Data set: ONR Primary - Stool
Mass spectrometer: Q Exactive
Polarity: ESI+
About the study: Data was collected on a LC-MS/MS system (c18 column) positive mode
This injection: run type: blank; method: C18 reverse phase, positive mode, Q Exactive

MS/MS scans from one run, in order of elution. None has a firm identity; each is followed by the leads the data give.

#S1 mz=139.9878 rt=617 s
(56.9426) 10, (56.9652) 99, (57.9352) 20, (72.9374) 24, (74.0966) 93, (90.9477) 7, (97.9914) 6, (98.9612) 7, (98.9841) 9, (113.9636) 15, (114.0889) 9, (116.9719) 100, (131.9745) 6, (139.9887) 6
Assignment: Likely inorganic or metal-containing ion.

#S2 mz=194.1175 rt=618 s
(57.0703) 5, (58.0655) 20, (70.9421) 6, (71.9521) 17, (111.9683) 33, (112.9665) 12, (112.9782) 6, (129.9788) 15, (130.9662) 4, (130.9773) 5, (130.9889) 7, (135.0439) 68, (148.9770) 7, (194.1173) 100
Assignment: Neutral losses: C3H9N to 135.0439. Ion C11H16NO2+, likely [M]+ of C11H16NO2; structure open.

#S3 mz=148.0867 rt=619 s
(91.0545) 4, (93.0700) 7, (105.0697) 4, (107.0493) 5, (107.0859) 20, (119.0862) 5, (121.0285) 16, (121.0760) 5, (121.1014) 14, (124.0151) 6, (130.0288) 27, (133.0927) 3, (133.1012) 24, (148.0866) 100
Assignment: Neutral losses: HCN to 121.0760. Best ion formula, uncertain: C8H10N3+. This scan alone may not settle the call.

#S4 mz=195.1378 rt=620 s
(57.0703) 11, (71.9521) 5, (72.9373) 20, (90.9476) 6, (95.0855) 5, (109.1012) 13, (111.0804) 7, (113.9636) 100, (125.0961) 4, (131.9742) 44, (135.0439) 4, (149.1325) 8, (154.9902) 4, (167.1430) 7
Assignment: Best ion formula, uncertain: C12H19O2+. Much of the strong signal is not assigned to this ion.

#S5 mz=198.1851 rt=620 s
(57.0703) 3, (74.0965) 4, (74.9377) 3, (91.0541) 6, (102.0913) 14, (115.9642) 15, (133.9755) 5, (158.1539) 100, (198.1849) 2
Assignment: Best ion formula, uncertain: C12H24NO+.

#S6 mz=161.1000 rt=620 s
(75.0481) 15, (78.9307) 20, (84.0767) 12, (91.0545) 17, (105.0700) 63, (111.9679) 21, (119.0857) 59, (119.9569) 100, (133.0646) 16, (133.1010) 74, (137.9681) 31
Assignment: No confident formula. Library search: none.

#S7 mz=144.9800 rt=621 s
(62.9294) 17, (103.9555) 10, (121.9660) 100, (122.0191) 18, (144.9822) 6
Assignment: Likely inorganic or metal-containing ion.

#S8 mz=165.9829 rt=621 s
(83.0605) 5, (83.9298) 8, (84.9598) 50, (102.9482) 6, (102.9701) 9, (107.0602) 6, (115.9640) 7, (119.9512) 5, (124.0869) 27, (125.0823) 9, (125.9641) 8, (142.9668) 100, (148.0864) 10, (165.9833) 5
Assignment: No confident formula. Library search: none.

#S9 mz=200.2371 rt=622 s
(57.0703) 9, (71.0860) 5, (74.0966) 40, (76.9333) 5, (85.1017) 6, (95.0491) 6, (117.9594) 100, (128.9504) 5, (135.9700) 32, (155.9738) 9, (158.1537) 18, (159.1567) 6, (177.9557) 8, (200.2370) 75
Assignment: Best ion formula, uncertain: C13H30N+. Much of the strong signal is not assigned to this ion.

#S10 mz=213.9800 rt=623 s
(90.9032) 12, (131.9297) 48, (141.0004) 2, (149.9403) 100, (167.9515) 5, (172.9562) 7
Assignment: Likely inorganic or metal-containing ion.

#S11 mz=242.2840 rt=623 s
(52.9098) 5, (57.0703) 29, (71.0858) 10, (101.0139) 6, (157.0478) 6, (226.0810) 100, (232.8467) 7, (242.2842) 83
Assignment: Ion formula C16H36N+; adduct and structure open.

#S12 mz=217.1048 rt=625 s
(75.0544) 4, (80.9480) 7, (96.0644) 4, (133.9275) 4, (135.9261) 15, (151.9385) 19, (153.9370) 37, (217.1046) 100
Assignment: Likely inorganic or metal-containing ion.

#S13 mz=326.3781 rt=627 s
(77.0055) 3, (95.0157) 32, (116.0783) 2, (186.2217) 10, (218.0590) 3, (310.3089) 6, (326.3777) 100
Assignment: Ion formula C22H48N+; adduct and structure open.

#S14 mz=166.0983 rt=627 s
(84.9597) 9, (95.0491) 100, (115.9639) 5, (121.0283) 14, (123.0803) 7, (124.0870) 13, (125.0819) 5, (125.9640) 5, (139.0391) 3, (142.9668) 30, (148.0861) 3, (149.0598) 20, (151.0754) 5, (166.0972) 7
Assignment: Neutral losses: C2H2O to 124.0870. Ion C8H12N3O+, likely [M+H]+ of C8H11N3O; structure open.

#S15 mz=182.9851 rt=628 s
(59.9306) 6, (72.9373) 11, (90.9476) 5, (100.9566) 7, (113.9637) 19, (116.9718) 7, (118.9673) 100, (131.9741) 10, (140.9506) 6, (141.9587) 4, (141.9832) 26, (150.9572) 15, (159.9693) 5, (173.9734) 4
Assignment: Likely inorganic or metal-containing ion.

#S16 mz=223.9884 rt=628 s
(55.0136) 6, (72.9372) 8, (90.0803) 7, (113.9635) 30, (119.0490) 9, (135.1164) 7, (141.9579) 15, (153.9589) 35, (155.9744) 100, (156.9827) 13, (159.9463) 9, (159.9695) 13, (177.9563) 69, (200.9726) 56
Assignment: Likely inorganic or metal-containing ion.

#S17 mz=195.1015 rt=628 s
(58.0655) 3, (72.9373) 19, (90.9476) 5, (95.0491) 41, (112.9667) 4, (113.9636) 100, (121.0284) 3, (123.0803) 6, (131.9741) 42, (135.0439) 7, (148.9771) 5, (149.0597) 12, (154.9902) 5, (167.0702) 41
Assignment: Neutral losses: C2H4 to 167.0702, C2H6O to 149.0597. Best ion formula, uncertain: C11H15O3+. Much of the strong signal is not assigned to this ion.

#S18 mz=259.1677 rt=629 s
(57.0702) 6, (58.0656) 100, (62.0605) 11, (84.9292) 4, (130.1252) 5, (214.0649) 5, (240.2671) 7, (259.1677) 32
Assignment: No confident formula. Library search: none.

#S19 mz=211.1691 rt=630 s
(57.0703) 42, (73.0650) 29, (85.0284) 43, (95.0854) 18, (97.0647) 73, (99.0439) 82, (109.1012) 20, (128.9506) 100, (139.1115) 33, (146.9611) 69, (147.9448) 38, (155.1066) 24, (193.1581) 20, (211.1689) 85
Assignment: Neutral losses: H2O to 193.1581, C4H8 to 155.1066. Ion C13H23O2+, likely [M+H]+ of C13H22O2; structure open.

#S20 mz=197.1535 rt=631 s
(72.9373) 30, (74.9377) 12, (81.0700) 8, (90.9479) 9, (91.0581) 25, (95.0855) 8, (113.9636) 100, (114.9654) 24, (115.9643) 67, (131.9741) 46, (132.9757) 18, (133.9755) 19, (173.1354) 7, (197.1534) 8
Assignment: Likely inorganic or metal-containing ion.

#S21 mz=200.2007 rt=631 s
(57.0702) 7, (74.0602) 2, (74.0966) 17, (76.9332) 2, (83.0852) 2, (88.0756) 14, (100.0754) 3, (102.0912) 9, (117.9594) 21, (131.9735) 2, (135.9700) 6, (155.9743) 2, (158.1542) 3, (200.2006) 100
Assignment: Neutral losses: C3H6 to 158.1542. Ion C12H26NO+, likely [M+H]+ of C12H25NO; structure open.
Chance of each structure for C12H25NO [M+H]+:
- N,N-diethyloctanamide, CCCCCCCC(=O)N(CC)CC: 9%
- Dodecanamide, CCCCCCCCCCCC(N)=O: 7%
- not listed: 84%

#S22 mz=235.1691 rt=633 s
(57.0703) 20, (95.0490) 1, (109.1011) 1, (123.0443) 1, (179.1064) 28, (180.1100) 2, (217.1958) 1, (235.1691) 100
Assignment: Neutral losses: C4H8 to 179.1064. Tentatively 3,5-Ditert-butyl-4-hydroxybenzaldehyde, CC(C)(C)c1cc(C=O)cc(C(C)(C)C)c1O or a related isomer (C15H22O2, [M+H]+).
Chance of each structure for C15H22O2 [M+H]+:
- 3,5-Ditert-butyl-4-hydroxybenzaldehyde, CC(C)(C)c1cc(C=O)cc(C(C)(C)C)c1O: 46%
- 3,5-Di-tert-butylsalicylaldehyde, CC(C)(C)c1cc(C=O)c(O)c(C(C)(C)C)c1: 6%
- not listed: 48%

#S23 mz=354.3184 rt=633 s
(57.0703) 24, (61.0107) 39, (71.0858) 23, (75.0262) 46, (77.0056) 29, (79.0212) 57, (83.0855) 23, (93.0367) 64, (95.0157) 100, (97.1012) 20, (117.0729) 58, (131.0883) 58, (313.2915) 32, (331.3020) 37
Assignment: No confident formula. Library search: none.

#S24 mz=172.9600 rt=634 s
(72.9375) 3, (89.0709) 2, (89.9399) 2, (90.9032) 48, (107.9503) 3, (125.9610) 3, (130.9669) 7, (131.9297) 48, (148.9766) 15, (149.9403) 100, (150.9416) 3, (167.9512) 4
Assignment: Likely inorganic or metal-containing ion.

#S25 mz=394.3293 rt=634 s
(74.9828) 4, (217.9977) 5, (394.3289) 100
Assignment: Best ion formula, uncertain: C22H45NNaO3+. Another ion of the same compound would help confirm this.

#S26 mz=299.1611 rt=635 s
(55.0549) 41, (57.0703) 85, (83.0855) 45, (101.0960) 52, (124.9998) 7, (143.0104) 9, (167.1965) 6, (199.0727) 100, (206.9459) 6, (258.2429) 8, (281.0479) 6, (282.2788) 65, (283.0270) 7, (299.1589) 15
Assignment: [M+H]+ of C12H27O6P; probably Bis(2-butoxyethyl) hydrogen phosphate, CCCCOCCOP(=O)(O)OCCOCCCC or a near isomer. Class: Organic phosphoric acids and derivatives.
Chance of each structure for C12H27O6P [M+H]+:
- Bis(2-butoxyethyl) hydrogen phosphate, CCCCOCCOP(=O)(O)OCCOCCCC: 42%
- bis[2-(2-methylpropoxy)ethyl] hydrogen phosphate, CC(C)COCCOP(=O)(O)OCCOCC(C)C: 5%
- not listed: 53%

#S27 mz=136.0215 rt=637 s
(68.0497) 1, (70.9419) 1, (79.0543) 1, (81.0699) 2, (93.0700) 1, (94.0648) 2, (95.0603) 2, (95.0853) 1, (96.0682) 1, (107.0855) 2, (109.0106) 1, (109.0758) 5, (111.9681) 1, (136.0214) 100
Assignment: Likely inorganic or metal-containing ion. This scan alone may not settle the call.

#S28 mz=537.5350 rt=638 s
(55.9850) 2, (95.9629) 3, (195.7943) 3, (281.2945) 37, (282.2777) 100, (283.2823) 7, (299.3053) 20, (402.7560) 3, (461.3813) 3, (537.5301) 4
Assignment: Tentatively N-[2-(hexadecanoylamino)ethyl]hexadecanamide, CCCCCCCCCCCCCCCC(=O)NCCNC(=O)CCCCCCCCCCCCCCC or a related isomer (C34H68N2O2, [M+H]+).
Chance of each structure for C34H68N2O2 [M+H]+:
- N-[2-(hexadecanoylamino)ethyl]hexadecanamide, CCCCCCCCCCCCCCCC(=O)NCCNC(=O)CCCCCCCCCCCCCCC: 39%
- not listed: 61%

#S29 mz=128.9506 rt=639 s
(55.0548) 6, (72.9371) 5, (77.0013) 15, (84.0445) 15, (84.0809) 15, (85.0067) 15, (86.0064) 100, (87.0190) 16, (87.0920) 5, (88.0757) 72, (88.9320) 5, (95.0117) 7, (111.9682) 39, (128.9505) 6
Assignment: Likely inorganic or metal-containing ion. This scan alone may not settle the call.
